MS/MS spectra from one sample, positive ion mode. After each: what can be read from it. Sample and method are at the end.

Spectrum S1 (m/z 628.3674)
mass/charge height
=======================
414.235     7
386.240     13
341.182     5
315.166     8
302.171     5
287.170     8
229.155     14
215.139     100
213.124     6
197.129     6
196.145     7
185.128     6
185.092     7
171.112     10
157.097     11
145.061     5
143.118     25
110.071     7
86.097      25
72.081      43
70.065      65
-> Small ions: 157.097 C7H13N2O2+, 145.061 C5H9N2O3+, 143.118 C7H15N2O+, 110.071 C5H8N3+, 86.097 C5H12N+, 72.081 C4H10N+, 70.065 C4H8N+. Often a marker: 86.097 (leucine or isoleucine immonium), 70.065 (proline immonium); isomers are possible. No confident formula. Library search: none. Observed at 2.8 min.

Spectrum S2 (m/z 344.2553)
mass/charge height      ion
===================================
227.176     7           C12H23N2O2+
213.160     7           C11H21N2O2+
199.181     26          C11H23N2O+
185.165     27          C10H21N2O+
86.097      100         C5H12N+
72.081      20          C4H10N+
70.065      12          C4H8N+
-> Tentatively Val-Leu-Ile, CCC(C)C(NC(=O)C(CC(C)C)NC(=O)C(N)C(C)C)C(=O)O or a related isomer (C17H33N3O4, [M+H]+). (p = 0.51). Observed at 2.8 min.

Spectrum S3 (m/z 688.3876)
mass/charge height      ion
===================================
371.192     10
327.130     5           C13H19N4O6+
298.139     9           C13H20N3O5+
258.108     7           C10H16N3O5+
242.150     35          C11H20N3O3+
225.124     15          C11H17N2O3+
208.097     8           C11H14NO3+
199.071     10          C8H11N2O4+
187.107     4           C8H15N2O3+
159.113     6           C7H15N2O2+
132.102     5           C6H14NO2+
131.118     32          C6H15N2O+
101.071     7           C4H9N2O+
86.096      100         C5H12N+
84.044      5           C4H6NO+
72.081      28          C4H10N+
-> Ion C30H54N7O11+, likely [M+H]+ of C30H53N7O11; structure open. Likely class: Carboxylic acids and derivatives. (p = 0.76). Observed at 2.8 min.

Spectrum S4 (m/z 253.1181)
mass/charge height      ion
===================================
253.121     32          precursor
235.108     100         C12H15N2O3+ loss of H2O
234.148     15
225.160     8
217.097     11          C12H13N2O2+ loss of 2 H2O
207.149     65
207.116     10
194.027     12
139.086     9           C7H11N2O+
112.076     38          C6H10NO+
94.065      87          C6H8N+
86.096      18          C5H12N+
81.070      7           C6H9+
69.070      7           C5H9+
-> Ion C12H17N2O4+, likely [M+H]+ of C12H16N2O4; structure open. (p = 0.71). Observed at 2.8 min.
Chance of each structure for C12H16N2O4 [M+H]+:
3-ethyl-2,5-pyrazinedipropanoic acid, CCc1nc(CCC(=O)O)cnc1CCC(=O)O 44%
Cc1nc(CCC(=O)O)c(C)nc1CCC(=O)O 7%
O=C(O)CCCc1cnc(CCCC(=O)O)cn1 (in silico) 4%
other 45%

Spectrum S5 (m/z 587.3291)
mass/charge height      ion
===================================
357.177     24          C15H25N4O6+
340.149     7           C15H22N3O6+
323.160     8           C16H23N2O5+
313.176     9           C15H25N2O5+
295.164     11          C15H23N2O4+
293.150     7           C15H21N2O4+
279.133     4           C14H19N2O4+
265.154     9           C14H21N2O3+
251.140     9
244.093     7           C9H14N3O5+
229.155     7           C11H21N2O3+
228.135     23          C10H18N3O3+
215.139     10          C10H19N2O3+
211.108     12          C10H15N2O3+
183.113     10          C9H15N2O2+
118.086     12          C5H12NO2+
116.071     18          C5H10NO2+
101.071     7           C4H9N2O+
86.097      100         C5H12N+
84.045      7           C4H6NO+
72.081      23          C4H10N+
70.065      18          C4H8N+
-> Best ion formula, uncertain: C27H47N4O10+. This ion alone may not settle the call. (p = 0.70). Observed at 2.8 min.

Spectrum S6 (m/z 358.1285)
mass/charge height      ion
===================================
358.129     80          precursor
341.102     20          C19H17O6+ loss of NH3
340.119     6           C19H18NO5+ loss of H2O
323.091     24          C19H15O5+ loss of H2O + NH3
295.096     23          C18H15O4+ loss of CH5NO2
267.102     10          C17H15O3+ loss of C2H5NO3
223.060     15          C11H11O5+
222.076     12          C11H12NO4+
221.044     13          C11H9O5+
205.050     39          C11H9O4+
204.065     11          C11H10NO3+
179.070     21          C10H11O3+
163.039     9           C9H7O3+
107.049     100         C7H7O+
86.096      8           C5H12N+
70.065      11          C4H8N+
-> Ion C19H20NO6+, likely [M+H]+ of C19H19NO6; structure open. (p = 0.86). Observed at 2.8 min.
Chance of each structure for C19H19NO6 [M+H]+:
O=C1c2c(cc(O)c(C3CCCN3)c2O)OC(c2ccc(O)cc2)C1O (in silico) 19%
other 81%

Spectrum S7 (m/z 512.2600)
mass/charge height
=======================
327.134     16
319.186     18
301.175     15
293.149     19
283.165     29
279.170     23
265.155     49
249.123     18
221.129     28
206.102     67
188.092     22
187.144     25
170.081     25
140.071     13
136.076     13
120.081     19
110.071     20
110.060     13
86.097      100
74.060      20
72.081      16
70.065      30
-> Small ions: 170.081 C8H12NO3+, 140.071 C7H10NO2+, 136.076 C8H10NO+, 120.081 C8H10N+, 110.071 C5H8N3+, 110.060 C6H8NO+, 86.097 C5H12N+, 74.060 C3H8NO+, 72.081 C4H10N+, 70.065 C4H8N+. Often a marker: 120.081 (phenylalanine immonium), 110.071 (histidine immonium), 86.097 (leucine or isoleucine immonium); isomers are possible. Candidate ion formulas, none certain: C24H38N3O9+ (score 0.11, explains 96%). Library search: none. Observed at 2.9 min.

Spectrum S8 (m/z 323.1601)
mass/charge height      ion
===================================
236.128     7           C13H18NO3+ loss of C3H5NO2
183.085     5
182.081     71          C9H12NO3+
165.074     4
164.071     100         C9H10NO2+
148.076     14          C9H10NO+
137.060     5           C8H9O2+
136.076     13          C8H10NO+
124.076     37          C7H10NO+
120.080     4           C8H10N+
107.086     5           C8H11+
107.049     7           C7H7O+
96.044      8           C5H6NO+
95.085      5           C7H11+
93.070      4           C7H9+
86.097      9           C5H12N+
85.065      5           C5H9O+
84.081      5           C5H10N+
83.049      5           C5H7O+
81.070      6           C6H9+
72.081      7           C4H10N+
70.065      18          C4H8N+
-> Best ion formula, uncertain: C16H23N2O5+. The call may need more than this one scan. (p = 0.66). Observed at 2.9 min.

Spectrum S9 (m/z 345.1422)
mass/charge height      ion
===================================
345.143     100         precursor
231.171     4
216.175     21
213.160     14
207.051     4
206.042     4
205.067     3
204.063     38
186.169     6
185.165     40
130.086     4           C6H12NO2+
87.100      6
86.096      75          C5H12N+
84.081      11          C5H10N+
72.081      31          C4H10N+
70.066      5           C4H8N+
69.070      3           C5H9+
-> Best ion formula, uncertain: C18H21N2O5+. The call may need more than this one scan. (p = 0.63). Observed at 2.9 min.
Chance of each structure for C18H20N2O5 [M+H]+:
Tyr-Tyr, NC(Cc1ccc(O)cc1)C(=O)NC(Cc1ccc(O)cc1)C(=O)O 46%
other 54%

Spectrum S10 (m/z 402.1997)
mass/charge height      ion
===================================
402.200     100         precursor
358.174     33          C17H25N3NaO4+ loss of C2H4O
345.109     8
299.101     5           C14H16N2NaO4+
255.131     29          C10H20N2NaO4+
237.120     5           C10H18N2NaO3+
211.105     27          C8H16N2NaO3+
209.126     11          C9H18N2NaO2+
206.054     11          C7H9N3NaO3+
197.128     5           C10H17N2O2+
188.068     38          C9H11NNaO2+
187.144     5           C9H19N2O2+
169.133     11          C9H17N2O+
142.047     12          C4H9NNaO3+
138.054     5           C7H8NO2+
120.081     6           C8H10N+
96.042      10          C3H7NNaO+
86.096      33          C5H12N+
84.081      8           C5H10N+
84.045      5           C4H6NO+
72.081      14          C4H10N+
70.065      26          C4H8N+
-> Ion C19H29N3NaO5+, likely [M+Na]+ of C19H29N3O5; structure open. Likely class: Polypeptides. (p = 0.98). Observed at 2.9 min.
Chance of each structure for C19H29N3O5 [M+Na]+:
Thr-Ile-Phe, CCC(C)C(NC(=O)C(N)C(C)O)C(=O)NC(Cc1ccccc1)C(=O)O 11%
other 89%

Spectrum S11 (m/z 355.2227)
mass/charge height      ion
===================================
355.222     57          precursor
338.256     7
309.217     28          C17H29N2O3+ loss of CH2O2
291.206     27          C17H27N2O2+ loss of CH2O2 + H2O
274.180     8           C17H24NO2+ loss of CH7NO3
216.069     7
210.149     5           C12H20NO2+
208.133     8           C12H18NO2+
130.086     19          C6H12NO2+
99.092      12          C5H11N2+
98.060      11          C5H8NO+
86.097      25          C5H12N+
84.081      100         C5H10N+
82.065      69          C5H8N+
70.065      10          C4H8N+
-> Ion C18H31N2O5+, likely [M+H]+ of C18H30N2O5; structure open. A better scan would help confirm this. (p = 0.71). Observed at 2.9 min.

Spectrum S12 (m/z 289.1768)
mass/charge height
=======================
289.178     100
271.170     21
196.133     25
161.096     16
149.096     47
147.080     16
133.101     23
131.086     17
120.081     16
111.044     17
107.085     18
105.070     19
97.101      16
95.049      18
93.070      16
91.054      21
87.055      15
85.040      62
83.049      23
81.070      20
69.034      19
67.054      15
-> Small ions: 149.096 C10H13O+, 133.101 C10H13+, 111.044 C6H7O2+, 107.085 C8H11+, 105.070 C8H9+, 97.101 C7H13+, 95.049 C6H7O+, 93.070 C7H9+, 91.054 C7H7+, 87.055 C3H7N2O+, 85.040 C3H5N2O+, 83.049 C5H7O+, 81.070 C6H9+, 69.034 C4H5O+, 67.054 C5H7+. Often a marker: 91.054 (benzyl or tropylium); isomers are possible. No confident formula. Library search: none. Observed at 2.9 min.

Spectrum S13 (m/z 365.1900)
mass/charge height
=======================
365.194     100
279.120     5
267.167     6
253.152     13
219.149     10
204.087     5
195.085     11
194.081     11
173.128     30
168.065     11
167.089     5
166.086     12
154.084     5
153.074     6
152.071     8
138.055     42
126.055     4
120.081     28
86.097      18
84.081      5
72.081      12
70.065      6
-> Small ions: 173.128 C8H17N2O2+, 168.065 C8H10NO3+, 152.071 C8H10NO2+, 138.055 C7H8NO2+, 126.055 C6H8NO2+, 120.081 C8H10N+, 86.097 C5H12N+, 84.081 C5H10N+, 72.081 C4H10N+, 70.065 C4H8N+. Often a marker: 120.081 (phenylalanine immonium), 86.097 (leucine or isoleucine immonium); isomers are possible. No confident formula. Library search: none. Observed at 2.9 min.

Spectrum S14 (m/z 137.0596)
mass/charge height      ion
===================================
137.060     100         precursor
122.036     14          C7H6O2+•
119.049     9           C8H7O+ loss of H2O
118.065     4
110.060     3
109.101     6
109.065     9           C7H9O+ loss of CO
107.049     7           C7H7O+ loss of CH2O
97.028      4           C5H5O2+ loss of C3H4
96.044      61
95.085      10
95.049      4           C6H7O+ loss of C2H2O
94.041      5
93.070      4           C7H9+ loss of CO2
91.054      24          C7H7+ loss of CH2O2
82.065      5
81.070      14          C6H9+ loss of C2O2
81.034      4           C5H5O+ loss of C3H4O
79.054      14          C6H7+ loss of C2H2O2
69.034      20          C4H5O+ loss of C4H4O
67.055      8           C5H7+ loss of C3H2O2
67.018      3           C4H3O+ loss of C4H6O
-> The ion is C8H9O2+. (p = 1.00). Observed at 2.9 min.

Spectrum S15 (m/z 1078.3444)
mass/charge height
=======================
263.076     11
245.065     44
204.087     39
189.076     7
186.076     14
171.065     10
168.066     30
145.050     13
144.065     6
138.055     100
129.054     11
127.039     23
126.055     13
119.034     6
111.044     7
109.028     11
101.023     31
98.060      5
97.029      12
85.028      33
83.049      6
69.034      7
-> Small ions: 168.066 C8H10NO3+, 145.050 C6H9O4+, 144.065 C6H10NO3+, 138.055 C7H8NO2+, 127.039 C6H7O3+, 126.055 C6H8NO2+, 119.034 C4H7O4+, 111.044 C6H7O2+, 109.028 C6H5O2+, 101.023 C4H5O3+, 98.060 C5H8NO+, 97.029 C5H5O2+, 85.028 C4H5O2+, 83.049 C5H7O+, 69.034 C4H5O+. No confident formula. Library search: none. Observed at 2.9 min.

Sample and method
Sample origin: Homo sapiens
Instrument: Q Exactive
Preparation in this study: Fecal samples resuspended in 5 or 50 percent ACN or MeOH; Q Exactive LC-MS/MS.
Extract: 50% methanol
Material: feces
Title: Fecal characterization test dataset
Keywords: feces
